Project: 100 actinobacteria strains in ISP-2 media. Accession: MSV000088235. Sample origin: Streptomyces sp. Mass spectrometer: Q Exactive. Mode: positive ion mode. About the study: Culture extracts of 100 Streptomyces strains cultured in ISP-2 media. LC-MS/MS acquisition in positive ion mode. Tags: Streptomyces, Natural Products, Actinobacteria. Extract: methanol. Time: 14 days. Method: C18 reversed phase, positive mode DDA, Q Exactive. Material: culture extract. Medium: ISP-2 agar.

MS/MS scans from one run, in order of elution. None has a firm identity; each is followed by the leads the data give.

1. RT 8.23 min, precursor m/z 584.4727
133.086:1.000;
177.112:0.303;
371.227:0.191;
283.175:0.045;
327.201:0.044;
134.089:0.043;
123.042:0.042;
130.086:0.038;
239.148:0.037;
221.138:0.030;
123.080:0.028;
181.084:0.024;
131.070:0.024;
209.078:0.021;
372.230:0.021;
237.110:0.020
Best ion formula, uncertain: C30H66NO9+. Class: Organooxygen compounds.
Peaks: 371.227 C16H35O9+; 327.201 C14H31O8+; 283.175 C12H27O7+; 177.112 C8H17O4+; 133.086 C6H13O3+
Structure candidates for C30H62O9 [M+NH4]+, most likely first: CCCCCCCCCCCCCCOCCOCCOCCOCCOCCOCCOCCOCCO (0.47); not listed (0.53)

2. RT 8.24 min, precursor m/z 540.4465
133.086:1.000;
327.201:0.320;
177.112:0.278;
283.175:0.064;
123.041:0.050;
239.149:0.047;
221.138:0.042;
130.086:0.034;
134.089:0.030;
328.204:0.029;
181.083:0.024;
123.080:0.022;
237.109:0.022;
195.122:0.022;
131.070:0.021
[M+NH4]+ of C28H58O8; a weak lead is CCCCCCCCCCCCCCOCCOCCOCCOCCOCCOCCOCCO or something close to it. Class: Organooxygen compounds.
Peaks: 327.201 C14H31O8+; 283.175 C12H27O7+; 239.149 C10H23O6+
Structure candidates for C28H58O8 [M+NH4]+, most likely first: CCCCCCCCCCCCCCOCCOCCOCCOCCOCCOCCOCCO (0.51); CCCCCCCCCCCCC(C)OCCOCCOCCOCCOCCOCCOCCO (in silico) (0.03); not listed (0.46)

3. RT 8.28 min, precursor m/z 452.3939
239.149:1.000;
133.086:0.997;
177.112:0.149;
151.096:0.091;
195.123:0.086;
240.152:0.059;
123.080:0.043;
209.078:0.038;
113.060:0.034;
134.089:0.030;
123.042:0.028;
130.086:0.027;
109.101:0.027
C24H54NO6+; most likely C24H50O6 as [M+NH4]+. No structure assigned. Class: Organooxygen compounds.
Peaks: 239.149 C10H23O6+; 195.123 C8H19O5+; 151.096 C6H15O4+; 123.080 C8H11O+
Structure candidates for C24H50O6 [M+NH4]+, most likely first: CCCCCCCCCCCCCCOCCOCCOCCOCCOCCO (0.30); CCCCCCCCCCCCC(C)OCCOCCOCCOCCOCCO (in silico) (0.05); not listed (0.65)

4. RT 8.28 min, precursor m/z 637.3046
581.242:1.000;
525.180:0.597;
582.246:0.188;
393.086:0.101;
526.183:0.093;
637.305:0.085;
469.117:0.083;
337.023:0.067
Best ion formula, uncertain: C33H51O8P2+.
Peaks: 637.305 C33H51O8P2+ (precursor); 581.242 C29H43O8P2+; 525.180 C25H35O8P2+; 469.117 C21H27O8P2+; 393.086 C15H23O8P2+; 337.023 C11H15O8P2+
Structure candidates for C33H50O8P2 [M+H]+, most likely first: CC(C)(C)c1ccc(OP2(=O)OCC3(CO2)COP(=O)(Oc2ccc(C(C)(C)C)cc2C(C)(C)C)OC3)c(C(C)(C)C)c1 (0.47); not listed (0.53)

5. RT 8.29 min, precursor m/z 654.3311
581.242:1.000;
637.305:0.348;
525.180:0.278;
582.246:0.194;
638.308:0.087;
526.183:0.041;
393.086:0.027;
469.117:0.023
Best ion formula, uncertain: C33H54NO8P2+. The call may need more than this one scan.
Peaks: 637.305 C33H51O8P2+; 581.242 C29H43O8P2+; 525.180 C25H35O8P2+
Structure candidates for C33H50O8P2 [M+NH4]+, most likely first: CC(C)(C)c1ccc(OP2(=O)OCC3(CO2)COP(=O)(Oc2ccc(C(C)(C)C)cc2C(C)(C)C)OC3)c(C(C)(C)C)c1 (0.30); not listed (0.70)

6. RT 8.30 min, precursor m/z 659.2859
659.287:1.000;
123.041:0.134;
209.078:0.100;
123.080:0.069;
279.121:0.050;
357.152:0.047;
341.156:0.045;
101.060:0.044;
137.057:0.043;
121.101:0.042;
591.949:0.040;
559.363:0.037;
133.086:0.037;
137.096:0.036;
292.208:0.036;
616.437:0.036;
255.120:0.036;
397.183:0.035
Fragments with one fitting formula: 137.096 C9H13O+, 133.086 C6H13O3+, 121.101 C9H13+.

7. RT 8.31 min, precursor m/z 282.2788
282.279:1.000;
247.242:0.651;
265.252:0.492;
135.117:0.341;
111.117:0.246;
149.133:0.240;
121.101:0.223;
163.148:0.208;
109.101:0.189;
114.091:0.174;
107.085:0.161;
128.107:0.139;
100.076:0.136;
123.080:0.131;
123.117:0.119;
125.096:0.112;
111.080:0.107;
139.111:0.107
Tentatively the lipid FA 18:1 amide (C18H35NO, [M+H]+).
Peaks: 282.279 C18H36NO+ (precursor); 265.252 C18H33O+; 247.242 C18H31+; 149.133 C11H17+; 139.111 C9H15O+; 135.117 C10H15+; 128.107 C7H14NO+; 125.096 C8H13O+; 123.117 C9H15+; 123.080 C8H11O+; 121.101 C9H13+; 114.091 C6H12NO+; 111.117 C8H15+; 111.080 C7H11O+; 109.101 C8H13+; 107.085 C8H11+; 100.076 C5H10NO+

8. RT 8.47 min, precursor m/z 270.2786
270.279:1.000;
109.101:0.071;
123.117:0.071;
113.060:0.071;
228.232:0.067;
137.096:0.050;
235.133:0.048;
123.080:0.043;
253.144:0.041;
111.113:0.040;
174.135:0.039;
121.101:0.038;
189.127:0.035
Best ion formula, uncertain: C17H36NO+.

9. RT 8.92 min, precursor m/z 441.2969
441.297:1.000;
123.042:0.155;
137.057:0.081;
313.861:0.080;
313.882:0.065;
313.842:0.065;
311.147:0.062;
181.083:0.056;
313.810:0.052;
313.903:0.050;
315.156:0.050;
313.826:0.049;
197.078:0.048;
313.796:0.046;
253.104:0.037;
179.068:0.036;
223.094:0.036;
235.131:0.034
Best ion formula, uncertain: C26H42NaO4+.
Peaks: 441.297 C26H42NaO4+ (precursor); 315.156 C17H24NaO4+; 235.131 C12H20NaO3+; 223.094 C10H16NaO4+; 197.078 C8H14NaO4+; 181.083 C8H14NaO3+; 179.068 C8H12NaO3+; 137.057 C6H10NaO2+; 123.042 C5H8NaO2+
Structure candidates for C26H42O4 [M+Na]+, most likely first: Diisononyl phthalate, CC(C)CCCCCCOC(=O)c1ccccc1C(=O)OCCCCCCC(C)C (0.39); not listed (0.61)

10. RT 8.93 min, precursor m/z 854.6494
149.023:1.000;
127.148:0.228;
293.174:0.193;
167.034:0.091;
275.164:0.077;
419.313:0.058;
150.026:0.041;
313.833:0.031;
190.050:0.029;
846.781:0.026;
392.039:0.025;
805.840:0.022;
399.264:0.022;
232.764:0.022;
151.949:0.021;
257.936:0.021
Best ion formula, uncertain: C52H88NO8+. This ion alone may not settle the call.
Peaks: 419.313 C26H43O4+; 293.174 C17H25O4+; 275.164 C17H23O3+; 167.034 C8H7O4+; 149.023 C8H5O3+; 127.148 C9H19+

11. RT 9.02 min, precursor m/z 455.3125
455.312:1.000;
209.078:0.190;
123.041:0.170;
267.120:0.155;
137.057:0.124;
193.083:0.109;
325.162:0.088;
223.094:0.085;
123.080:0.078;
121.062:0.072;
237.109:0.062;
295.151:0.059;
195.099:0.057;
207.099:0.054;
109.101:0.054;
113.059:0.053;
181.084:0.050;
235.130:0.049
Best ion formula, uncertain: C27H44NaO4+. This scan alone may not settle the call.
Peaks: 455.312 C27H44NaO4+ (precursor); 237.109 C11H18NaO4+; 235.130 C12H20NaO3+; 223.094 C10H16NaO4+; 209.078 C9H14NaO4+; 207.099 C10H16NaO3+; 195.099 C9H16NaO3+; 193.083 C9H14NaO3+; 181.084 C8H14NaO3+; 137.057 C6H10NaO2+; 123.080 C8H11O+; 123.041 C5H8NaO2+; 121.062 C6H10NaO+; 113.059 C6H9O2+; 109.101 C8H13+

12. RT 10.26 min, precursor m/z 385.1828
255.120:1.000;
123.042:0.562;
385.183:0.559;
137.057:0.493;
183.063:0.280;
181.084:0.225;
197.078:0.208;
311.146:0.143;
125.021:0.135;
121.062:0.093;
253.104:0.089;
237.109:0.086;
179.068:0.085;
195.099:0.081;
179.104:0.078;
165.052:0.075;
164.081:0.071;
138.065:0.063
Best ion formula, uncertain: C17H30NaO8+.
Peaks: 385.183 C17H30NaO8+ (precursor); 311.146 C14H24NaO6+; 255.120 C11H20NaO5+; 253.104 C11H18NaO5+; 237.109 C11H18NaO4+; 197.078 C8H14NaO4+; 195.099 C9H16NaO3+; 183.063 C7H12NaO4+; 181.084 C8H14NaO3+; 179.104 C9H16NaO2+; 179.068 C8H12NaO3+; 165.052 C7H10NaO3+; 137.057 C6H10NaO2+; 125.021 C4H6NaO3+; 123.042 C5H8NaO2+; 121.062 C6H10NaO+

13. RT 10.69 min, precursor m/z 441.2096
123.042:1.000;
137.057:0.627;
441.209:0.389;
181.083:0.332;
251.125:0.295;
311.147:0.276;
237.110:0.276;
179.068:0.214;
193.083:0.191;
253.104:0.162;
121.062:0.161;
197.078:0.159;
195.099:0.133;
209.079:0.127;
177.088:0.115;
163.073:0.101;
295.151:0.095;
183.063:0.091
C20H34NaO9+; most likely C20H34O9 as [M+Na]+. No structure assigned.
Peaks: 441.209 C20H34NaO9+ (precursor); 311.147 C14H24NaO6+; 295.151 C14H24NaO5+; 253.104 C11H18NaO5+; 251.125 C12H20NaO4+; 237.110 C11H18NaO4+; 209.079 C9H14NaO4+; 197.078 C8H14NaO4+; 195.099 C9H16NaO3+; 193.083 C9H14NaO3+; 183.063 C7H12NaO4+; 181.083 C8H14NaO3+; 179.068 C8H12NaO3+; 177.088 C9H14NaO2+; 163.073 C8H12NaO2+; 137.057 C6H10NaO2+; 123.042 C5H8NaO2+; 121.062 C6H10NaO+

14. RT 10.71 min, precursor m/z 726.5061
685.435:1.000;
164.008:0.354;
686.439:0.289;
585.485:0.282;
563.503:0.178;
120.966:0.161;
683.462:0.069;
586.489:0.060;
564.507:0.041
Best ion formula, uncertain: C38H74NNaO8P+. Much of the strong signal is not assigned to this ion.

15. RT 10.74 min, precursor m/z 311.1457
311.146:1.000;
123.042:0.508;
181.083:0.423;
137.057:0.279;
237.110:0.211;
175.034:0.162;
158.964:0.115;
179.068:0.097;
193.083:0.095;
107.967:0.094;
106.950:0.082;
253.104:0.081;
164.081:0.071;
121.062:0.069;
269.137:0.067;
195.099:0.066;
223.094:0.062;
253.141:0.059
C14H24NaO6+; most likely C14H24O6 as [M+Na]+. No structure assigned.
Peaks: 311.146 C14H24NaO6+ (precursor); 269.137 C12H22NaO5+; 253.141 C12H22NaO4+; 253.104 C11H18NaO5+; 237.110 C11H18NaO4+; 223.094 C10H16NaO4+; 195.099 C9H16NaO3+; 193.083 C9H14NaO3+; 181.083 C8H14NaO3+; 179.068 C8H12NaO3+; 137.057 C6H10NaO2+; 123.042 C5H8NaO2+; 121.062 C6H10NaO+

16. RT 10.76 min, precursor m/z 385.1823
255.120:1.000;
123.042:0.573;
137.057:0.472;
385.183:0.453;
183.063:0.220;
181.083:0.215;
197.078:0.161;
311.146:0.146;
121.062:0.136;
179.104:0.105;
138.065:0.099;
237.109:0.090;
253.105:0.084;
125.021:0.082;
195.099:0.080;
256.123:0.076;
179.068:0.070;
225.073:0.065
Best ion formula, uncertain: C17H30NaO8+.
Peaks: 385.183 C17H30NaO8+ (precursor); 311.146 C14H24NaO6+; 255.120 C11H20NaO5+; 253.105 C11H18NaO5+; 237.109 C11H18NaO4+; 225.073 C9H14NaO5+; 197.078 C8H14NaO4+; 195.099 C9H16NaO3+; 183.063 C7H12NaO4+; 181.083 C8H14NaO3+; 179.104 C9H16NaO2+; 179.068 C8H12NaO3+; 137.057 C6H10NaO2+; 125.021 C4H6NaO3+; 123.042 C5H8NaO2+; 121.062 C6H10NaO+

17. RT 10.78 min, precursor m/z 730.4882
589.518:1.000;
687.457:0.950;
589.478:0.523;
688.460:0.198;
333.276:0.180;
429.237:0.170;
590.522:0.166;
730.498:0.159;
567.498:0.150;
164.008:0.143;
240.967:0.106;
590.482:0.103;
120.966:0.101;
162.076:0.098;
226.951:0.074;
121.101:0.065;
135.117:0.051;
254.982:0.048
Fragments with one fitting formula: 135.117 C10H15+, 121.101 C9H13+.

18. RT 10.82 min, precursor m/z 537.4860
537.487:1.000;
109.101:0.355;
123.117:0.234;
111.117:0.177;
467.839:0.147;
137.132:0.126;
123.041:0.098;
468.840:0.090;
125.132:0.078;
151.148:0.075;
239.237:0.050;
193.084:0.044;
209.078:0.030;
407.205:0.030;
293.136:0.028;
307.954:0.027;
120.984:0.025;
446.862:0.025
Fragments with one fitting formula: 151.148 C11H19+, 137.132 C10H17+, 125.132 C9H17+, 123.117 C9H15+, 111.117 C8H15+, 109.101 C8H13+.

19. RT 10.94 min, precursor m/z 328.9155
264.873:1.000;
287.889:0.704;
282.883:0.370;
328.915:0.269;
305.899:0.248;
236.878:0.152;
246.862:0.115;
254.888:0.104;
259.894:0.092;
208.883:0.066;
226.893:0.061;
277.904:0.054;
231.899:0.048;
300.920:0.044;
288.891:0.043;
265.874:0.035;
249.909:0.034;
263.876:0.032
Likely inorganic or metal-containing ion.

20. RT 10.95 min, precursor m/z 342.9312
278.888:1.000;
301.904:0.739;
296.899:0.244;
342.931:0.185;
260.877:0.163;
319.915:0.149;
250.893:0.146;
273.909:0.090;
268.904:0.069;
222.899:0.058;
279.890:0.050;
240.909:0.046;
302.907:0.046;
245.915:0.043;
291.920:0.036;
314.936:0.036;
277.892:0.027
Likely inorganic or metal-containing ion.
